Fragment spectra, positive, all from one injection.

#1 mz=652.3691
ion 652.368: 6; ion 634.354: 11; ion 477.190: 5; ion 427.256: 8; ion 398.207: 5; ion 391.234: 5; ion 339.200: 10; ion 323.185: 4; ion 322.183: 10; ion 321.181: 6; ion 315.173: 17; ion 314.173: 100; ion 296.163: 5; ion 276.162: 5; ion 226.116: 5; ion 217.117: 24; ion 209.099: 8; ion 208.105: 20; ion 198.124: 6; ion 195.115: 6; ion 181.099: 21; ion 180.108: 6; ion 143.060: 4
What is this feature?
Precursor loses H2O to 634.354. Fragments: 208.105 C5H14N5O4+, 181.099 C14H13+. C30H50N7O9+; most likely C30H49N7O9 as [M+H]+. No structure assigned. Class: Polypeptides. Estimated probability 0.86. Elutes at 133 s.
Ranked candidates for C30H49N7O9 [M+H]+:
CC(C)CC(NC(=O)C1CCCN1C(=O)C(N)CCC(N)=O)C(=O)N1CCCC1C(=O)N1CCCC1C(=O)NC(C(=O)O)C(C)O (in silico) 0.13
something else 0.87

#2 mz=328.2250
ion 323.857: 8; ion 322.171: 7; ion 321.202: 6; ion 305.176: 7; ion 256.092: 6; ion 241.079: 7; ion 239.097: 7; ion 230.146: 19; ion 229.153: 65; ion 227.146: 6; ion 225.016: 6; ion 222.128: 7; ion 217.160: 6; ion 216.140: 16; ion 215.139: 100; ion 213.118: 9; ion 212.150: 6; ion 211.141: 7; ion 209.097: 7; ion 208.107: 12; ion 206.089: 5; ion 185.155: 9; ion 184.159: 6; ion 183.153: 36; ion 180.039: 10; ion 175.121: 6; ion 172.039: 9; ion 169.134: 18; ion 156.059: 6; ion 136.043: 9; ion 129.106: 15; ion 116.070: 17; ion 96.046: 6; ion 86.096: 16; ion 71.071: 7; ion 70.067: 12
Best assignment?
Main product ions: 229.153 C11H21N2O3+, 215.139 C10H19N2O3+, 169.134 C9H17N2O+, 116.070 C5H10NO2+. Best ion formula, uncertain: C16H30N3O4+. Estimated probability 0.58. Elutes at 134 s.
Ranked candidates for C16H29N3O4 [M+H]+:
Ile-Pro-Val, CCC(C)C(N)C(=O)N1CCCC1C(=O)NC(C(=O)O)C(C)C 0.15
CCC(C)C(NC(=O)C1CCCN1C(=O)C(N)C(C)C)C(=O)O 0.09
Leu-Pro-Val, CC(C)CC(N)C(=O)N1CCCC1C(=O)NC(C(=O)O)C(C)C 0.05
something else 0.71

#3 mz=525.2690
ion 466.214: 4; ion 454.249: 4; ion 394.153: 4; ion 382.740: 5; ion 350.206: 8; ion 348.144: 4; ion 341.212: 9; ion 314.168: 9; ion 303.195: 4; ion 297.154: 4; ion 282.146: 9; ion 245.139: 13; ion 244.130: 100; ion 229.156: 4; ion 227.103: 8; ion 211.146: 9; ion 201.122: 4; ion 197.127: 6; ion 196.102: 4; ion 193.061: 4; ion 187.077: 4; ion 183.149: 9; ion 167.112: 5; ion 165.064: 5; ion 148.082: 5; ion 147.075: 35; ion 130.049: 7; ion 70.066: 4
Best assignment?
C23H37N6O8+; most likely C23H36N6O8 as [M+H]+. No structure assigned. Class: Polypeptides. This scan alone may not settle the call. Estimated probability 0.80. Elutes at 132 s.

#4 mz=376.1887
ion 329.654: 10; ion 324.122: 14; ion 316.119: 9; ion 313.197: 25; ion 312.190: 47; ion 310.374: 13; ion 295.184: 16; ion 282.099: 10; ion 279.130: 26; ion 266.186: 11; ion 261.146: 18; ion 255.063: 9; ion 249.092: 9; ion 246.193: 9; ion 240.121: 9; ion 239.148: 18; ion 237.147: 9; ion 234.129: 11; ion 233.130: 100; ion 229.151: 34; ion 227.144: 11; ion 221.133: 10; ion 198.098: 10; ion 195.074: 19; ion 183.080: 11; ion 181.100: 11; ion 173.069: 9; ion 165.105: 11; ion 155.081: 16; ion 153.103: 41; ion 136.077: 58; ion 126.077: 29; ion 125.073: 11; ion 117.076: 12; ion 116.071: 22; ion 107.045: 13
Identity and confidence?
Best ion formula, uncertain: C19H26N3O5+. This scan alone may not settle the call. Estimated probability 0.68. Elutes at 119 s.
Ranked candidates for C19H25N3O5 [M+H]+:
Pro-Tyr-Pro, O=C(NC(Cc1ccc(O)cc1)C(=O)N1CCCC1C(=O)O)C1CCCN1 0.24
something else 0.76

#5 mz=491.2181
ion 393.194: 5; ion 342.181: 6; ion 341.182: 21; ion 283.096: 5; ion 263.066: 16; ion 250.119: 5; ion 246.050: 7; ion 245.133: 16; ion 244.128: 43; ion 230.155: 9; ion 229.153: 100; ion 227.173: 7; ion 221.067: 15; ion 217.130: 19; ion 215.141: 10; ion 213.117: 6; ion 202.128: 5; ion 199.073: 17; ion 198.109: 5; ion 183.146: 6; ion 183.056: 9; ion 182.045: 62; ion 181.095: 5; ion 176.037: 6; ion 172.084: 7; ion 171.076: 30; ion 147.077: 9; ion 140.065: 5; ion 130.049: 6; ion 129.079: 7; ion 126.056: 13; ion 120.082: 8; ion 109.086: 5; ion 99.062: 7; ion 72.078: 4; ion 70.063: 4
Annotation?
Best ion formula, uncertain: C20H35N4O8S+. Estimated probability 0.64. Elutes at 119 s.

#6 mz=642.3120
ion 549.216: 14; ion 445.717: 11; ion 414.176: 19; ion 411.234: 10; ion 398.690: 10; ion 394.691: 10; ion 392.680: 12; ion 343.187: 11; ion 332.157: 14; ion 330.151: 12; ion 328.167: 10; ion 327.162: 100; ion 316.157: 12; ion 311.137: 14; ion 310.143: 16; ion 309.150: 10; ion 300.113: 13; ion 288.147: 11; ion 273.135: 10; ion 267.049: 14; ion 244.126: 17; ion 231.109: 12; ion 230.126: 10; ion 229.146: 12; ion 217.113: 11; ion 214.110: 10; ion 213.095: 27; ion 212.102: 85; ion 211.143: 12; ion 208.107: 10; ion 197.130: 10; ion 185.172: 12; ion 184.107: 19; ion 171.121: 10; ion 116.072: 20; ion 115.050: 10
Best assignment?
Best ion formula, uncertain: C31H48NO13+. Estimated probability 0.53. Elutes at 135 s.

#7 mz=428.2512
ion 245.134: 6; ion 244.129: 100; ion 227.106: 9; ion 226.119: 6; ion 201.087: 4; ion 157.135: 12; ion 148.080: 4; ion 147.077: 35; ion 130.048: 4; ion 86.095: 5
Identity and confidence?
C19H34N5O6+; most likely C19H33N5O6 as [M+H]+. No structure assigned. This scan alone may not settle the call. Estimated probability 0.88. Elutes at 113 s.
Ranked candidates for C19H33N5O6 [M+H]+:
CCC(C)C(NC(=O)C(C)N)C(=O)N1CCCC1C(=O)NC(CCC(N)=O)C(=O)O (in silico) 0.11
CC(C)CC(NC(=O)C(C)N)C(=O)N1CCCC1C(=O)NC(CCC(N)=O)C(=O)O (in silico) 0.07
something else 0.82

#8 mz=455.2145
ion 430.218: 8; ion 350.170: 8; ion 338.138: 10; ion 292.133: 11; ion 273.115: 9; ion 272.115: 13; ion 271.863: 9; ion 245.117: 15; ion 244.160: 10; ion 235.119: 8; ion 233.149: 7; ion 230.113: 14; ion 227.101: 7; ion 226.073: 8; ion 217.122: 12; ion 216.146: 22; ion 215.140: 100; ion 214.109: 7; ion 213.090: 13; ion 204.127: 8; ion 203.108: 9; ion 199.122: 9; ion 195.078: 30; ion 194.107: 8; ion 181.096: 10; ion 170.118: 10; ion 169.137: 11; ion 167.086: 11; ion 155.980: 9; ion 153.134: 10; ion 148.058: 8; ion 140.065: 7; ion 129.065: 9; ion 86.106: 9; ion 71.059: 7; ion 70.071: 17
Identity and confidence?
C20H31N4O8+; most likely C20H30N4O8 as [M+H]+. No structure assigned. Class: Polypeptides. This scan alone may not settle the call. Estimated probability 0.92. Elutes at 122 s.
Ranked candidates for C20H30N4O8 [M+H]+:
CC(C)C(NC(=O)C1CCCN1C(=O)C(CCC(=O)O)NC(=O)C1CCC(=O)N1)C(=O)O (in silico) 0.20
something else 0.80

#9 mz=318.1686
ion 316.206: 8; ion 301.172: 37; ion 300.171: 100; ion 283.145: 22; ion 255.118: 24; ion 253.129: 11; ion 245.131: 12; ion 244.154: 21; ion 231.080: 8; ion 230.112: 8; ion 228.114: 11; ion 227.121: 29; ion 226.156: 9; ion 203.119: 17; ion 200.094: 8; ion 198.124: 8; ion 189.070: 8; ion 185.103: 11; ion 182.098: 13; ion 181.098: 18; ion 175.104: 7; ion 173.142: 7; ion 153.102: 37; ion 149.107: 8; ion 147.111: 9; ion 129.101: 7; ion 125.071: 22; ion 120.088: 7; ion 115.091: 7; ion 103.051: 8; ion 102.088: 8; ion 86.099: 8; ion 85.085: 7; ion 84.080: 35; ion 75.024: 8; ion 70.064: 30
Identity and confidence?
Best ion formula, uncertain: C18H24NO4+. This scan alone may not settle the call. Some main peaks are unassigned, so the spectrum may be mixed. Elutes at 132 s.

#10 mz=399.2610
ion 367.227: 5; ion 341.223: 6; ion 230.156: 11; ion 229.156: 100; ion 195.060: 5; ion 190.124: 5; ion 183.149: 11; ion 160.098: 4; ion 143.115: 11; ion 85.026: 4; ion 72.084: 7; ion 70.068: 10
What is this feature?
C19H35N4O5+; most likely C19H34N4O5 as [M+H]+. No structure assigned. Estimated probability 0.77. Elutes at 140 s.
Ranked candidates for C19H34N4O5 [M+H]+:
CCC(C)C(NC(=O)C1CCCN1C(=O)C(NC(=O)C(C)N)C(C)C)C(=O)O 0.15
something else 0.85

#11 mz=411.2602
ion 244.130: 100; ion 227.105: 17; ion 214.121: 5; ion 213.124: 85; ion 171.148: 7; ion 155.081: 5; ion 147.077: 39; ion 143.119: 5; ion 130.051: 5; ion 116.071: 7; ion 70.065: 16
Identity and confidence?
[M+H]+ of C20H34N4O5; probably CC(C)C(N)C(=O)NC(C(=O)N1CCCC1C(=O)N1CCCC1C(=O)O)C(C)C or a near isomer. Class: Polypeptides. Estimated probability 0.71. Elutes at 116 s.
Ranked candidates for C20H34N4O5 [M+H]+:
CC(C)C(N)C(=O)NC(C(=O)N1CCCC1C(=O)N1CCCC1C(=O)O)C(C)C 0.71
something else 0.29

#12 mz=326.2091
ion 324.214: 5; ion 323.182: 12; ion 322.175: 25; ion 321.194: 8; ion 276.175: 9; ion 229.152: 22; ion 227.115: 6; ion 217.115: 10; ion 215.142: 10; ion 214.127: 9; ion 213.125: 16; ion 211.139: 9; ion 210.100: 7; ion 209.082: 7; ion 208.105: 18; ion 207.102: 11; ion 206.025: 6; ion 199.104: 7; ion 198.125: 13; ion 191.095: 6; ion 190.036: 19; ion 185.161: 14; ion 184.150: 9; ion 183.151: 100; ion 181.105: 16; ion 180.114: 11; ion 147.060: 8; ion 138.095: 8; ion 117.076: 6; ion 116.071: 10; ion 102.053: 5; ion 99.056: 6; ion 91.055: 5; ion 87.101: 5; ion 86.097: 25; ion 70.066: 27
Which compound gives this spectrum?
Best ion formula, uncertain: C16H28N3O4+. This scan alone may not settle the call. Estimated probability 0.79. Elutes at 128 s.
Ranked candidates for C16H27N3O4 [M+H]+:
Pro-Ile-Pro, CCC(C)C(NC(=O)C1CCCN1)C(=O)N1CCCC1C(=O)O 0.15
Pro-Leu-Pro, CC(C)CC(NC(=O)C1CCCN1)C(=O)N1CCCC1C(=O)O 0.13
Pro-Pro-Ile, CCC(C)C(NC(=O)C1CCCN1C(=O)C1CCCN1)C(=O)O 0.03
something else 0.69

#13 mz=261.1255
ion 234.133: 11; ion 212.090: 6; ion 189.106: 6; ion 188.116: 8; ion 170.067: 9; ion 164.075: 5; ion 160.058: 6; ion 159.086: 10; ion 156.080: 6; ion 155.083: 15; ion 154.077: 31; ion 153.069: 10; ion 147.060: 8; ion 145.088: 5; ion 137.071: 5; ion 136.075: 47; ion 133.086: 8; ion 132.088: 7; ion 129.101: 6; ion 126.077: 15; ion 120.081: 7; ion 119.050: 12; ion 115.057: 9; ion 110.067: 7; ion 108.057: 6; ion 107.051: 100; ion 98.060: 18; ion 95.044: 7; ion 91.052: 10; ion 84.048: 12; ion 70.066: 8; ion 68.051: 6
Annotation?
Fragment formulas: 136.075 C8H10NO+, 107.051 C7H7O+. [M+H]+ of C14H16N2O3; a weak lead is cyclo(tyrosyl-prolyl), O=C1NC(Cc2ccc(O)cc2)C(=O)N2CCCC12 or something close to it. Class: Carboxylic acids and derivatives. Estimated probability 0.56. Elutes at 117 s.
Ranked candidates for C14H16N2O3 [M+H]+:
cyclo(tyrosyl-prolyl), O=C1NC(Cc2ccc(O)cc2)C(=O)N2CCCC12 0.56
something else 0.44

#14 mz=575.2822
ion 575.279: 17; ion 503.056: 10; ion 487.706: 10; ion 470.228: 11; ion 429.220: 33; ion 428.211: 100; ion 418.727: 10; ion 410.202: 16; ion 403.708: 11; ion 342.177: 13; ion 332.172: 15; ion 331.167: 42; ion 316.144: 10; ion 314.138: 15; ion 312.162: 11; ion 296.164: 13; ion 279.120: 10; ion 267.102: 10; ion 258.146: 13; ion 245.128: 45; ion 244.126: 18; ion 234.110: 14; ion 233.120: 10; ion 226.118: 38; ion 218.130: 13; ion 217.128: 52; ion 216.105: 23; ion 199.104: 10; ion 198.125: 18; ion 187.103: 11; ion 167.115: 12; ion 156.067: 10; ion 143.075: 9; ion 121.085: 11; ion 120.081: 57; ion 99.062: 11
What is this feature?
Precursor loses C6H10O4 to 429.220. Best ion formula, uncertain: C27H39N6O8+. Estimated probability 0.55. Elutes at 120 s.
Ranked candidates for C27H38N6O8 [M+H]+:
NC(=O)CCC(NC(=O)C1CCCN1C(=O)C1CCCN1C(=O)C(N)Cc1ccccc1)C(=O)NC(CO)C(=O)O 0.21
something else 0.79

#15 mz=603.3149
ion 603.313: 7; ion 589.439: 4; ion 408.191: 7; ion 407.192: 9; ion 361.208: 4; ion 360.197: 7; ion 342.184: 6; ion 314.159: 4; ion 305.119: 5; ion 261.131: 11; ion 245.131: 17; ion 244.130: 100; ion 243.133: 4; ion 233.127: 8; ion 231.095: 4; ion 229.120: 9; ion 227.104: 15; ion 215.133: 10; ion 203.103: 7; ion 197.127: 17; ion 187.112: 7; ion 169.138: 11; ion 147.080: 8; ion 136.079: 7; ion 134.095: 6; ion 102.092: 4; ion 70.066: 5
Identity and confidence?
Fragments: 197.127 C10H17N2O2+, 187.112 C13H15O+, 147.080 C10H11O+. [M+H]+ of C29H42N6O8; probably CC(C)C(N)C(=O)N1CCCC1C(=O)NC(Cc1ccc(O)cc1)C(=O)N1CCCC1C(=O)NC(CCC(N)=O)C(=O)O or a near isomer. Class: Polypeptides. Estimated probability 0.74. Elutes at 124 s.
Ranked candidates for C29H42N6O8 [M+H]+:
CC(C)C(N)C(=O)N1CCCC1C(=O)NC(Cc1ccc(O)cc1)C(=O)N1CCCC1C(=O)NC(CCC(N)=O)C(=O)O 0.74
something else 0.26

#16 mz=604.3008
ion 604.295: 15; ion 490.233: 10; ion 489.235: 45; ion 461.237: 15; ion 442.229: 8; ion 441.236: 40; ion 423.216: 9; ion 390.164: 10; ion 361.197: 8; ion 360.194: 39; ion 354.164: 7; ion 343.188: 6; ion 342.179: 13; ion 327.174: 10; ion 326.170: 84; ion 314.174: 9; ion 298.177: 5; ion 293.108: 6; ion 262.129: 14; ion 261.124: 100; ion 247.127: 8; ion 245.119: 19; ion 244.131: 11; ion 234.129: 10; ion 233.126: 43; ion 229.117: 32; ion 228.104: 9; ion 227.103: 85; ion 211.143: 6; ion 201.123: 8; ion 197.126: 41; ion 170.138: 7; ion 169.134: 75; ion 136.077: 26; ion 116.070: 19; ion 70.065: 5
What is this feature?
C29H42N5O9+; most likely C29H41N5O9 as [M+H]+. No structure assigned. This scan alone may not settle the call. Estimated probability 0.73. Elutes at 137 s.
Ranked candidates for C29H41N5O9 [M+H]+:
beta-casochemotide-1, CC(C)C(NC(=O)C1CCCN1C(=O)C(N)Cc1ccc(O)cc1)C(=O)NC(CCC(=O)O)C(=O)N1CCCC1C(=O)O 0.39
something else 0.61

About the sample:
Source: Pseudomonas aeruginosa
MS platform: microTOF LC
Strain: PA14
Genotype: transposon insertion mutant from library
Extract: ethyl acetate/methanol
Dataset: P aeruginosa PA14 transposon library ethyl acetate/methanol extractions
Tags: proteomics
Accession: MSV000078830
